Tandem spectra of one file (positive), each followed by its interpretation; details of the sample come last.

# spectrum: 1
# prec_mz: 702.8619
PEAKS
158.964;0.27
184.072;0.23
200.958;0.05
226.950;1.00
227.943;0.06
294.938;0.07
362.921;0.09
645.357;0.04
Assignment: Likely salt cluster ion: C7H14O21P2Na9+. A better scan would help confirm this. RT = 9.6 min

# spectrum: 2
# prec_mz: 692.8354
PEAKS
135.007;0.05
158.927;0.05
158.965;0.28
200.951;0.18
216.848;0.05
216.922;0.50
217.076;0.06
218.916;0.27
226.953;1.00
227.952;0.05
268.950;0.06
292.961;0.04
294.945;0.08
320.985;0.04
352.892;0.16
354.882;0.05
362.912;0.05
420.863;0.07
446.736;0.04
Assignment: Likely inorganic or metal-containing ion. RT = 9.6 min

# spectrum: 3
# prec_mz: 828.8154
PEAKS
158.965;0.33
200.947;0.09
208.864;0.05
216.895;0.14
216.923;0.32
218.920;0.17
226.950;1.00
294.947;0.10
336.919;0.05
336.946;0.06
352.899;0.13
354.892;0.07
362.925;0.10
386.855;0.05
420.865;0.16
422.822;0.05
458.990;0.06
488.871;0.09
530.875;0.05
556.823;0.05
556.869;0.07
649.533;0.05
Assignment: Likely salt cluster ion: C11H11O22ClNa13+. A better scan would help confirm this. RT = 9.7 min

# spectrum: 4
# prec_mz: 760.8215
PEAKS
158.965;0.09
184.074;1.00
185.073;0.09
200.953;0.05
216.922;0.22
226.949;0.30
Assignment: Likely salt cluster ion: C10H10O20ClNa12+. A better scan would help confirm this. RT = 9.7 min

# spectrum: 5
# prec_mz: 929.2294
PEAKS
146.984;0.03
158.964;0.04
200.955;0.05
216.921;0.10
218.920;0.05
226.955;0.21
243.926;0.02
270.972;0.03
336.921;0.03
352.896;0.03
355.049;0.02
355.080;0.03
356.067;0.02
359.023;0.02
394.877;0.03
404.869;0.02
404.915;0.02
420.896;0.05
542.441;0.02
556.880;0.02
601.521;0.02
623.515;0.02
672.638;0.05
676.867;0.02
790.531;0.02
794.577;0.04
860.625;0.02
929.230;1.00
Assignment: Likely siloxane background ion. A better scan would help confirm this. RT = 9.8 min

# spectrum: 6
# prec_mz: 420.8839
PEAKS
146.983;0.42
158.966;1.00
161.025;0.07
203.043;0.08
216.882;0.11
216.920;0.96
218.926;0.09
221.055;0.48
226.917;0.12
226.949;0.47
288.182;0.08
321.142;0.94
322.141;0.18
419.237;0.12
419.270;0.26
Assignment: Likely inorganic or metal-containing ion. RT = 9.8 min

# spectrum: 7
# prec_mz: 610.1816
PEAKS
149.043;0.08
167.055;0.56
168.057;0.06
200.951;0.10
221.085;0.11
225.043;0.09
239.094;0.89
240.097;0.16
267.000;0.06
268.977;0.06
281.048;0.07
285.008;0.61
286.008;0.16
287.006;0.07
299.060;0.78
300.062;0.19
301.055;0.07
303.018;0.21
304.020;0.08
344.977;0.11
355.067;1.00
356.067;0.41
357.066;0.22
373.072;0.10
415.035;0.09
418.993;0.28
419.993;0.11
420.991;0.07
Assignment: Likely siloxane background ion. RT = 9.8 min

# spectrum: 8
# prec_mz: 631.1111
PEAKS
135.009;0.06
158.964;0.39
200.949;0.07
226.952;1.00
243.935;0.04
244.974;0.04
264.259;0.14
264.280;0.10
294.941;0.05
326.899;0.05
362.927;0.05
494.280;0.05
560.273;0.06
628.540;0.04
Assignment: Likely inorganic or metal-containing ion. RT = 9.8 min

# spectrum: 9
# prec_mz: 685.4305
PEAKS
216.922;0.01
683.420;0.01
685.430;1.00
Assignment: Ion formula C42H63NaO4P+; adduct and structure open. This ion alone may not settle the call. RT = 9.9 min

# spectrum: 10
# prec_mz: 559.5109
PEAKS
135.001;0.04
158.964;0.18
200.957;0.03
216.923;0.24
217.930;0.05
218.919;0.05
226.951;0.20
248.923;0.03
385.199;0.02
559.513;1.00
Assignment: Likely inorganic or metal-containing ion. RT = 9.9 min

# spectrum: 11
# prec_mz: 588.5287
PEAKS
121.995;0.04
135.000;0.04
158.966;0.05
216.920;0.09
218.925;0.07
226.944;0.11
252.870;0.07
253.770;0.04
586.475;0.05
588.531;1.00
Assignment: Best ion formula, uncertain: C38H70NO3+. A better scan would help confirm this. RT = 9.9 min

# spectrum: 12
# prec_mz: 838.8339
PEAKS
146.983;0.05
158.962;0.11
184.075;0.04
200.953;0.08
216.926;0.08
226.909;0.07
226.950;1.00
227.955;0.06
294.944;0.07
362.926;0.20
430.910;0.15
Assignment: Likely salt cluster ion: C12H8O20F6Na11+. RT = 10.0 min

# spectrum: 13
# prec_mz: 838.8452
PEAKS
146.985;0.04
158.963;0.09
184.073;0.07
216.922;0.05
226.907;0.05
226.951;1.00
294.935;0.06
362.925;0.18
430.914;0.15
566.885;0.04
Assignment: Likely salt cluster ion: C12H8O20F6Na11+. RT = 10.0 min

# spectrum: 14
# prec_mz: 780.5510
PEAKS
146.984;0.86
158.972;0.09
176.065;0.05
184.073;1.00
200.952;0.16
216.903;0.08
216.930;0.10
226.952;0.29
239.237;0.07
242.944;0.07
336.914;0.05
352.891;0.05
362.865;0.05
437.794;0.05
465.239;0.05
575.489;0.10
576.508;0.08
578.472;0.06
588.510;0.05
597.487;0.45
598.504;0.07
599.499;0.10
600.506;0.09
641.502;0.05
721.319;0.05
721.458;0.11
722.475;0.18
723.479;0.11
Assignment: Likely formula C44H78NO8P ([M+H]+, ion C44H79NO8P+). Likely class: Glycerophospholipids. RT = 10.0 min.
Fragment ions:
  722.475 = C40H69NO8P+
  600.506 = C35H71NO4P+
  465.239 = C25H38O6P+
  239.237 = C16H31O+
  184.073 = C5H15NO4P+
  146.984 = C4H4O4P+

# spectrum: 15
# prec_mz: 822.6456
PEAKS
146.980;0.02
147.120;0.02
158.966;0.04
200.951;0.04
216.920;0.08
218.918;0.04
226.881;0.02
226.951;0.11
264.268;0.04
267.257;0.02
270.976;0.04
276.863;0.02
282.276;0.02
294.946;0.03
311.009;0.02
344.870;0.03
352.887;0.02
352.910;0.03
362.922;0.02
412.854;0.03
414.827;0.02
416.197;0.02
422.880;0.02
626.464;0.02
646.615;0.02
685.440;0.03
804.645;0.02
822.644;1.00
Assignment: Best ion formula, uncertain: C46H89NNaO9+. This ion alone may not settle the call. RT = 10.0 min

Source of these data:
Source given for the study: animalia
MS platform: maXis
Preparation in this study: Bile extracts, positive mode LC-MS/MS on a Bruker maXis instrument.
Material: bile
Method: positive mode LC-MS/MS, maXis
Title: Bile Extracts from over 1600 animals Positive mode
Keywords: Bile Acids, Animals, Bile Salts
